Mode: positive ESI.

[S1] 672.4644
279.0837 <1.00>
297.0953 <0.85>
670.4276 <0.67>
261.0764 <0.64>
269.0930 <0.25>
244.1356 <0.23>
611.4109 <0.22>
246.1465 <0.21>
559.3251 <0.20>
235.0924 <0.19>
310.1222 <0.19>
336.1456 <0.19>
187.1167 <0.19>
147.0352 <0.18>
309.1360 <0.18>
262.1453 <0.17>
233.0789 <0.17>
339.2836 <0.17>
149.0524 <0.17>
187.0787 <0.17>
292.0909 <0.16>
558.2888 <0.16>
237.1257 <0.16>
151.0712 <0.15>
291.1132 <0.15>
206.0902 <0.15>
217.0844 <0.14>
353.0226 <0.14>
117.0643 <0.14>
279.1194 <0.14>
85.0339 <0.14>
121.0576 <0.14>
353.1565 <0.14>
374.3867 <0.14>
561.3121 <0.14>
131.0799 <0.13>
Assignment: Fragments with one fitting formula: 131.0799 C5H11N2O2+, 117.0643 C4H9N2O2+. Formula: undetermined. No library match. Elutes at 9.5 min.

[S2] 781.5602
413.2660 <1.00> "C26H37O4+"
391.2814 <0.83> "C24H39O4+"
414.2686 <0.26>
392.2848 <0.21>
301.1396 <0.06>
415.2705 <0.05>
393.2881 <0.04>
184.0697 <0.03>
387.2961 <0.02>
Assignment: Best ion formula, uncertain: C48H77O8+. This ion alone may not settle the call. Elutes at 9.8 min.

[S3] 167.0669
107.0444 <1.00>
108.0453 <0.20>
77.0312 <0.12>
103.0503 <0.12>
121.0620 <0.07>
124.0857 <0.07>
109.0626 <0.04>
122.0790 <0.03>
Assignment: Neutral losses: C2H4O2 to 107.0444, CH2O2 + H2O to 103.0503. Ranked ion formulas (unconfirmed): C4H11N2O5+ (score 0.25, explains 44%). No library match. Elutes at 6.5 min.

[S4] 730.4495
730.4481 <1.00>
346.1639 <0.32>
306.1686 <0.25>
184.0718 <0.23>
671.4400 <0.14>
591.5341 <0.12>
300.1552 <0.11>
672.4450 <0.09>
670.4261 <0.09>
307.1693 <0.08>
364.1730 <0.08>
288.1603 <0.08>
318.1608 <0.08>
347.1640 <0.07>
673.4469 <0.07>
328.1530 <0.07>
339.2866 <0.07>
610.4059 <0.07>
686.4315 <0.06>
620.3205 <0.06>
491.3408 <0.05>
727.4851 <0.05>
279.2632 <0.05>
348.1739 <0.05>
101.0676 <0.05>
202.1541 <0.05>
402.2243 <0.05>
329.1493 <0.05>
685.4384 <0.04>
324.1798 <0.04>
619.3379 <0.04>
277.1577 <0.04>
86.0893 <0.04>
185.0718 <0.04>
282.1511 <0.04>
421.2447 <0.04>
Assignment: Neutral losses: C2H4O2 to 670.4261. Ranked ion formulas (unconfirmed): C34H69NO13P+ (score 0.13, explains 87%). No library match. Elutes at 9.6 min.

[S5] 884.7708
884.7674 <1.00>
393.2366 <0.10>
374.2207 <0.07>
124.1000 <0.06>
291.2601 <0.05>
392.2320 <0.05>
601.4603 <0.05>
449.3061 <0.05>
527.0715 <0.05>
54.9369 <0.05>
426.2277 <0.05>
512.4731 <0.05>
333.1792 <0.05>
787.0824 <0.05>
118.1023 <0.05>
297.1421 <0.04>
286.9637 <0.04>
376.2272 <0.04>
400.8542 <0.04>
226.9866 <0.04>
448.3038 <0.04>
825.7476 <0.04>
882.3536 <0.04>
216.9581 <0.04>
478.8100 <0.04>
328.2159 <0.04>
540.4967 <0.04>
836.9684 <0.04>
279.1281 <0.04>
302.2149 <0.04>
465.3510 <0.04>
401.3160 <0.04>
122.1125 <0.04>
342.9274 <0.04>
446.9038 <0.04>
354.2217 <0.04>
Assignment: Best ion formula, uncertain: C56H102NO6+. Elutes at 12.5 min.

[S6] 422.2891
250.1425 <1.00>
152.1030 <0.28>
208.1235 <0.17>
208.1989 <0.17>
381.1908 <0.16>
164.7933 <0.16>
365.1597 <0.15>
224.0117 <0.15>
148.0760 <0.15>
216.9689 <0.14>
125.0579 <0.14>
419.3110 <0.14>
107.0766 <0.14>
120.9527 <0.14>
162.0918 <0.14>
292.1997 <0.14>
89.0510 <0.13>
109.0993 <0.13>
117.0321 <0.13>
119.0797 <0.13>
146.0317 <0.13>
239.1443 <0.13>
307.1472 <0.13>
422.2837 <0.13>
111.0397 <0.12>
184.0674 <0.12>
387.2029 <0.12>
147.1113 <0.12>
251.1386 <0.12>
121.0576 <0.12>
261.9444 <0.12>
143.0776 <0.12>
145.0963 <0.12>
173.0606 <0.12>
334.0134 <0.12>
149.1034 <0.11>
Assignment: Best ion formula, uncertain: C24H40NO5+. Much of the strong signal is not assigned to this ion. Elutes at 7.9 min.

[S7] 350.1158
160.0380 <1.00> "C9H6NO2+"
114.0329 <0.86>
106.0591 <0.46>
87.0192 <0.27> "C2H3N2O2+"
201.0623 <0.24>
145.0533 <0.24>
143.0880 <0.22> "C8H15S+"
99.0379 <0.18>
146.0554 <0.18> "C4H8N3O3+"
118.0580 <0.18>
259.0791 <0.16> "C15H15O2S+ loss of CH5N3O2"
166.0103 <0.14>
192.0553 <0.14>
161.0450 <0.13>
173.0676 <0.13>
230.0892 <0.13>
322.1220 <0.13> "C15H20N3O3S+ loss of CO"
83.0909 <0.12>
220.0249 <0.12>
255.0094 <0.12>
213.0686 <0.12> "C9H13N2O2S+"
91.0488 <0.11> "C2H7N2O2+"
116.0278 <0.11> "C3H6N3S+"
174.0505 <0.11> "C5H8N3O4+"
102.0538 <0.11> "C4H8NO2+"
115.0156 <0.11>
95.0779 <0.11>
162.0473 <0.11>
173.0921 <0.11> "C7H13N2O3+"
101.0142 <0.11>
142.9445 <0.11>
202.1056 <0.11> "C9H16NO4+"
125.0223 <0.10> "C6H5O3+"
128.0501 <0.10> "C9H6N+"
140.9314 <0.10>
159.0615 <0.10>
Assignment: Tentatively Ampicillin, CC1(C)SC2C(NC(=O)C(N)c3ccccc3)C(=O)N2C1C(=O)O or a related isomer (C16H19N3O4S, [M+H]+). Elutes at 4.4 min.
Ranked candidates for C16H19N3O4S [M+H]+: Ampicillin, CC1(C)SC2C(NC(=O)C(N)c3ccccc3)C(=O)N2C1C(=O)O 0.61 | CC1(C)SC(C2NC(=O)C(c3ccccc3)NC2=O)NC1C(=O)O 0.09 | Penicillin T, CC1(C)SC2C(NC(=O)Cc3ccc(N)cc3)C(=O)N2C1C(=O)O 0.08 | not listed 0.22

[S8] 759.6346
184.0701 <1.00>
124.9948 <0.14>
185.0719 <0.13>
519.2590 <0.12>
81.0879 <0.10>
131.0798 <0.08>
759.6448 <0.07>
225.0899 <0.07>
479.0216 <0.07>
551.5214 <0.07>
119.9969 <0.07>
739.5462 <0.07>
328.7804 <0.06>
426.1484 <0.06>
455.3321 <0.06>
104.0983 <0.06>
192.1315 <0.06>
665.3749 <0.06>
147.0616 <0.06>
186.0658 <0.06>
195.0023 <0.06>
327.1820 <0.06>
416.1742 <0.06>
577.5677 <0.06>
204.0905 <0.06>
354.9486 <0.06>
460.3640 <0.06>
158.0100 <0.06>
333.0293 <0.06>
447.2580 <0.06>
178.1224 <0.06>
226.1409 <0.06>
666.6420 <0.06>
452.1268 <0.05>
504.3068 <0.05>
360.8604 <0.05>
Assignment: Composition C43H88N2O6P+; not identified further. Elutes at 8.4 min.

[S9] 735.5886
391.2583 <1.00> "C22H35N2O4+"
735.5897 <0.38> "C43H79N2O7+ (precursor)"
521.3961 <0.38> "C30H53N2O5+"
392.2617 <0.24>
409.2682 <0.21> "C22H37N2O5+"
233.1319 <0.18> "C18H17+"
623.4603 <0.15> "C35H63N2O7+"
251.1342 <0.13>
522.3979 <0.11>
226.9480 <0.10>
297.1413 <0.10> "C14H21N2O5+"
363.2646 <0.10>
377.2508 <0.10> "C19H37O7+"
217.1627 <0.09>
153.0965 <0.09>
577.4764 <0.09>
236.9854 <0.08>
732.6279 <0.08>
376.9726 <0.08>
394.2607 <0.08>
493.3245 <0.08> "C27H45N2O6+"
124.0818 <0.08>
280.1307 <0.08> "C18H18NO2+"
247.1261 <0.08> "C10H19N2O5+"
508.4234 <0.08>
218.9121 <0.07>
228.1128 <0.07>
619.9688 <0.07>
652.5258 <0.07> "C42H70NO4+ loss of CH9NO3"
412.2751 <0.07>
121.0994 <0.07> "C9H13+"
298.1427 <0.07> "C18H20NO3+"
383.0879 <0.07>
410.2769 <0.07>
280.2983 <0.07> "C19H38N+"
427.2923 <0.07>
Assignment: Best ion formula, uncertain: C43H79N2O7+. Elutes at 11.8 min.

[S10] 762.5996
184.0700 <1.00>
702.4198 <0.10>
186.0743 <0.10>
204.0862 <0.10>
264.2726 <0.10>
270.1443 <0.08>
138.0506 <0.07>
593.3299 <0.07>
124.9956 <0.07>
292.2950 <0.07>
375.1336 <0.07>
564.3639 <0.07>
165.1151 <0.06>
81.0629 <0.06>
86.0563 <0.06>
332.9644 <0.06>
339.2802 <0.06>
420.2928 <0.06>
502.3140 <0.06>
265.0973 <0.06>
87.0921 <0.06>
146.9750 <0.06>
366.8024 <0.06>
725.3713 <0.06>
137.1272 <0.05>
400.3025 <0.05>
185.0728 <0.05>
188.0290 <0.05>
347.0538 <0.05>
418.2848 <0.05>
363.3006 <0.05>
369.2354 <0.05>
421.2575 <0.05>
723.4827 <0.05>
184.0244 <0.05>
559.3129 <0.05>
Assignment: Composition C42H85NO8P+; not identified further. Elutes at 8.8 min.

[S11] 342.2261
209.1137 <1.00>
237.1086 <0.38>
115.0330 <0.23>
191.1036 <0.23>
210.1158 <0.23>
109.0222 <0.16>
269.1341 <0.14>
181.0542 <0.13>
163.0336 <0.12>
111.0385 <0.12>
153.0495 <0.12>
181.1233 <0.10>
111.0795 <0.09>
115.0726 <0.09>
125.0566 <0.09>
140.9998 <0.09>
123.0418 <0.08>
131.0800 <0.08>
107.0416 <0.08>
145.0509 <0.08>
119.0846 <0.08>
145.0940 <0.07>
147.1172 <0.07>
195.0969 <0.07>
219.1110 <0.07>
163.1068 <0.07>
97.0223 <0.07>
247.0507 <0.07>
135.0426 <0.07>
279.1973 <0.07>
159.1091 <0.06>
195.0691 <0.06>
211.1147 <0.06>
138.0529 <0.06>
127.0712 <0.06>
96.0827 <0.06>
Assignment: Fragments with one fitting formula: 147.1172 C11H15+, 131.0800 C5H11N2O2+. Formula: undetermined. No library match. Elutes at 6.6 min.

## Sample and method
Acquired on: maXis
This injection: run type: blank
Title: 3D WinCF Tubes
Keywords: cystic fibrosis
